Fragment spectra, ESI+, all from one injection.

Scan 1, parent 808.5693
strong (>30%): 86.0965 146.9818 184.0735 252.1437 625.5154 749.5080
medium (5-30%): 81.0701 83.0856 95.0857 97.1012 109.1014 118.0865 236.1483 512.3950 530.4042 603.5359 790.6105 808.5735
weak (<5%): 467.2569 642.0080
Fragments with one fitting formula: 118.0865 C5H12NO2+, 109.1014 C8H13+, 97.1012 C7H13+, 95.0857 C7H11+, 86.0965 C5H12N+, 83.0856 C6H11+, 81.0701 C6H9+. It comes off at 9.8 min.

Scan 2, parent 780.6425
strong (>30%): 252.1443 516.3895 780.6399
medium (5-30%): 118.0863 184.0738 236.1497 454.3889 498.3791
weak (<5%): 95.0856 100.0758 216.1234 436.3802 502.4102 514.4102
Fragments with one fitting formula: 118.0863 C5H12NO2+, 100.0758 C5H10NO+. It comes off at 9.9 min.

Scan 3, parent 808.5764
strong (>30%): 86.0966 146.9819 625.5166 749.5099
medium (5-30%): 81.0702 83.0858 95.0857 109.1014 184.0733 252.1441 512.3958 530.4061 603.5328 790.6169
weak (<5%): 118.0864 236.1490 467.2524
Fragments with one fitting formula: 109.1014 C8H13+, 95.0857 C7H11+, 86.0966 C5H12N+, 83.0858 C6H11+, 81.0702 C6H9+. It comes off at 9.9 min.

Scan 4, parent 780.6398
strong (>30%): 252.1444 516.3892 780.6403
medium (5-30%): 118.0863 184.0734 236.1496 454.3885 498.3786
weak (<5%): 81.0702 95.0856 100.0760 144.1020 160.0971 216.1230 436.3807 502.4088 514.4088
Ion formula probably C46H86NO8+. Estimated probability 0.62. It comes off at 10.0 min.
Assigned peaks: m/z 81.0702 C6H9+; m/z 95.0856 C7H11+; m/z 100.0760 C5H10NO+; m/z 118.0863 C5H12NO2+; m/z 144.1020 C7H14NO2+; m/z 160.0971 C7H14NO3+; m/z 184.0734 C9H12O4+•; m/z 216.1230 C10H18NO4+; m/z 236.1496 C10H22NO5+; m/z 252.1444 C10H22NO6+; m/z 436.3807 C27H50NO3+; m/z 454.3885 C27H52NO4+; m/z 498.3786 C28H52NO6+; m/z 502.4088 C28H56NO6+; m/z 514.4088 C29H56NO6+; m/z 516.3892 C28H54NO7+; m/z 780.6403 precursor

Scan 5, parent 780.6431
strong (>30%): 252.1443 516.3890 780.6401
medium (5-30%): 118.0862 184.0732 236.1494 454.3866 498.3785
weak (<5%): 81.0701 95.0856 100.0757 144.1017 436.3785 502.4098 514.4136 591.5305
Fragments with one fitting formula: 118.0862 C5H12NO2+, 100.0757 C5H10NO+, 95.0856 C7H11+, 81.0701 C6H9+. It comes off at 10.0 min.

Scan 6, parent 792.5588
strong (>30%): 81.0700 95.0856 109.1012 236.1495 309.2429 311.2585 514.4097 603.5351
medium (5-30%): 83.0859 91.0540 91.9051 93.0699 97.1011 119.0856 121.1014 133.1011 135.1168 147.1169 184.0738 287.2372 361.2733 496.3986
Fragments with one fitting formula: 147.1169 C11H15+, 135.1168 C10H15+, 133.1011 C10H13+, 121.1014 C9H13+, 119.0856 C9H11+, 109.1012 C8H13+, 97.1011 C7H13+, 95.0856 C7H11+, 93.0699 C7H9+, 91.0540 C7H7+, 83.0859 C6H11+, 81.0700 C6H9+. It comes off at 10.0 min.

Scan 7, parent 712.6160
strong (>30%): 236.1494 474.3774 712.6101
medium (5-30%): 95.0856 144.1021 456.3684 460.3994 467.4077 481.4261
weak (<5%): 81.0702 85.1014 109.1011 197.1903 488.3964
Fragments with one fitting formula: 144.1021 C7H14NO2+, 95.0856 C7H11+, 85.1014 C6H13+. It comes off at 10.1 min.

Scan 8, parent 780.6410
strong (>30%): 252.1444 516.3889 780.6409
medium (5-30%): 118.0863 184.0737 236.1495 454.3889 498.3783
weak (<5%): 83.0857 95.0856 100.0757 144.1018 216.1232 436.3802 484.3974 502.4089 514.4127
Fragments with one fitting formula: 144.1018 C7H14NO2+, 118.0863 C5H12NO2+. It comes off at 10.1 min.

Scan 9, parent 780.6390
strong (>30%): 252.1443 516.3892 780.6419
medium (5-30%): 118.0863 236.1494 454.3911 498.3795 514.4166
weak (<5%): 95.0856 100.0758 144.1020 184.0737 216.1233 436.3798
Fragments with one fitting formula: 144.1020 C7H14NO2+, 118.0863 C5H12NO2+, 100.0758 C5H10NO+, 95.0856 C7H11+. It comes off at 10.1 min.

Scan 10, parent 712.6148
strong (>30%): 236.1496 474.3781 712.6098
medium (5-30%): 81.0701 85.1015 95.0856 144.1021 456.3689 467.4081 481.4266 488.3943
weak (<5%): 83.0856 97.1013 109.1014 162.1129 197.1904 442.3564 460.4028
Fragments with one fitting formula: 162.1129 C7H16NO3+, 144.1021 C7H14NO2+, 109.1014 C8H13+, 97.1013 C7H13+, 95.0856 C7H11+, 85.1015 C6H13+, 83.0856 C6H11+, 81.0701 C6H9+. It comes off at 10.2 min.

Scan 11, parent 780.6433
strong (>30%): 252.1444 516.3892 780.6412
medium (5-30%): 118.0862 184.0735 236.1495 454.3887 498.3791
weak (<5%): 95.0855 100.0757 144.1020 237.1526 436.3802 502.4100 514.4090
Fragments with one fitting formula: 118.0862 C5H12NO2+, 100.0757 C5H10NO+. It comes off at 10.2 min.

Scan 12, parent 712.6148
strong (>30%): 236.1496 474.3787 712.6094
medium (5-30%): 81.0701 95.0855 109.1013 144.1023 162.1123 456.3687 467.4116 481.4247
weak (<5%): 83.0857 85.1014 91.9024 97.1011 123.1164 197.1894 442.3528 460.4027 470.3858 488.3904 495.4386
Fragments with one fitting formula: 144.1023 C7H14NO2+, 123.1164 C9H15+, 109.1013 C8H13+, 97.1011 C7H13+, 95.0855 C7H11+, 85.1014 C6H13+, 83.0857 C6H11+, 81.0701 C6H9+. It comes off at 10.3 min.

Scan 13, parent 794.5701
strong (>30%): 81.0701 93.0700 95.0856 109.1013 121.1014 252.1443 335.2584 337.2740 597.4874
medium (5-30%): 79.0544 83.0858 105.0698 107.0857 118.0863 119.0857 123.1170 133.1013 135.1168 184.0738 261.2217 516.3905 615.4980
Ion formula probably C45H81NO8P+. Estimated probability 0.86. It comes off at 10.3 min.
Assigned peaks: m/z 79.0544 C6H7+; m/z 81.0701 C6H9+; m/z 83.0858 C6H11+; m/z 93.0700 C7H9+; m/z 95.0856 C7H11+; m/z 105.0698 C8H9+; m/z 107.0857 C8H11+; m/z 109.1013 C8H13+; m/z 118.0863 C5H12NO2+; m/z 119.0857 C9H11+; m/z 121.1014 C9H13+; m/z 123.1170 C9H15+; m/z 133.1013 C10H13+; m/z 135.1168 C10H15+; m/z 184.0738 C5H15NO4P+; m/z 261.2217 C18H29O+; m/z 335.2584 C21H35O3+; m/z 337.2740 C21H37O3+; m/z 615.4980 C39H67O5+ (C6H14NO3P lost)

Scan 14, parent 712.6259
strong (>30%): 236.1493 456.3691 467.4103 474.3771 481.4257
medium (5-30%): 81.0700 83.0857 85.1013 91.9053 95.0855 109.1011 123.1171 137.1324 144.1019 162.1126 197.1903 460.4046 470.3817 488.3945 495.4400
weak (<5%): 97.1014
Fragments with one fitting formula: 162.1126 C7H16NO3+, 144.1019 C7H14NO2+, 137.1324 C10H17+, 123.1171 C9H15+, 109.1011 C8H13+, 95.0855 C7H11+, 85.1013 C6H13+, 83.0857 C6H11+, 81.0700 C6H9+. It comes off at 10.3 min.

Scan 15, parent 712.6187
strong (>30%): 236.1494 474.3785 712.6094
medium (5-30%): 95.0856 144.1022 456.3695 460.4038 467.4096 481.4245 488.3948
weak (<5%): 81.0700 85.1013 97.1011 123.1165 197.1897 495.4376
Fragments with one fitting formula: 144.1022 C7H14NO2+, 97.1011 C7H13+, 95.0856 C7H11+, 81.0700 C6H9+. It comes off at 10.3 min.

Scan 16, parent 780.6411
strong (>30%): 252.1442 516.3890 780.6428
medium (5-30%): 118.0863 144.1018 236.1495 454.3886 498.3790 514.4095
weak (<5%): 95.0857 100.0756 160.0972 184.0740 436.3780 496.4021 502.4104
Fragments with one fitting formula: 160.0972 C7H14NO3+, 144.1018 C7H14NO2+, 118.0863 C5H12NO2+, 100.0756 C5H10NO+, 95.0857 C7H11+. It comes off at 10.3 min.

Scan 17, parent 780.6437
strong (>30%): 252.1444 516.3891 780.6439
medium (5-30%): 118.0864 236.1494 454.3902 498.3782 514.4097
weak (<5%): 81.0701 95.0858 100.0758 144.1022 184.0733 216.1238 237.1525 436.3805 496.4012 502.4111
Fragments with one fitting formula: 144.1022 C7H14NO2+, 118.0864 C5H12NO2+, 81.0701 C6H9+. It comes off at 10.4 min.

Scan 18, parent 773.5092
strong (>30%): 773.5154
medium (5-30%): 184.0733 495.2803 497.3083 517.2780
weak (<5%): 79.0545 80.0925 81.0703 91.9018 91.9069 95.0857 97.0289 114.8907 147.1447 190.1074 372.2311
Fragments with one fitting formula: 97.0289 C5H5O2+, 95.0857 C7H11+, 81.0703 C6H9+, 79.0545 C6H7+. It comes off at 10.4 min.

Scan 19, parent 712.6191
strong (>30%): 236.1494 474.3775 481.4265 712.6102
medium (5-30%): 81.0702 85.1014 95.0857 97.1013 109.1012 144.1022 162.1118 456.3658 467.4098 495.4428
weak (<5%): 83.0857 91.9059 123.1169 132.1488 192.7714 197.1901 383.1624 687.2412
Fragments with one fitting formula: 144.1022 C7H14NO2+, 123.1169 C9H15+, 109.1012 C8H13+, 97.1013 C7H13+, 95.0857 C7H11+, 85.1014 C6H13+, 83.0857 C6H11+, 81.0702 C6H9+. It comes off at 10.4 min.

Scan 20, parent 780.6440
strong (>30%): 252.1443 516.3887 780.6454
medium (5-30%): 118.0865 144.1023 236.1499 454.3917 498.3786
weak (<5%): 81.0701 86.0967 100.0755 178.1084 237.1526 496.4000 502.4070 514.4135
Fragments with one fitting formula: 144.1023 C7H14NO2+, 118.0865 C5H12NO2+, 86.0967 C5H12N+. It comes off at 10.5 min.

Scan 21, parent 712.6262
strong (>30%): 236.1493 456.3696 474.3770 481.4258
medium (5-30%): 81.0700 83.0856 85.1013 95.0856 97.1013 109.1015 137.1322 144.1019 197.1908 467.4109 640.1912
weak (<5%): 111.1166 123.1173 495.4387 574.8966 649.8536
Fragments with one fitting formula: 144.1019 C7H14NO2+, 137.1322 C10H17+, 109.1015 C8H13+, 97.1013 C7H13+, 95.0856 C7H11+, 85.1013 C6H13+, 83.0856 C6H11+, 81.0700 C6H9+. It comes off at 10.5 min.

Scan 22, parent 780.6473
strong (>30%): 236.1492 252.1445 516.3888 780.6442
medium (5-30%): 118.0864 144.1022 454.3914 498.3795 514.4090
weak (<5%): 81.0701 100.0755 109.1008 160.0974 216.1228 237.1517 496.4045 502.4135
Fragments with one fitting formula: 144.1022 C7H14NO2+, 118.0864 C5H12NO2+. It comes off at 10.5 min.

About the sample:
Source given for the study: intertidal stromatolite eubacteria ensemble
Mass spectrometer: Q Exactive
Preparation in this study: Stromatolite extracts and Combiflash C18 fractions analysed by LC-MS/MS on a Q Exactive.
Sample metadata: flag: 1; setting: intertidal pool; material: stromatolite
Project: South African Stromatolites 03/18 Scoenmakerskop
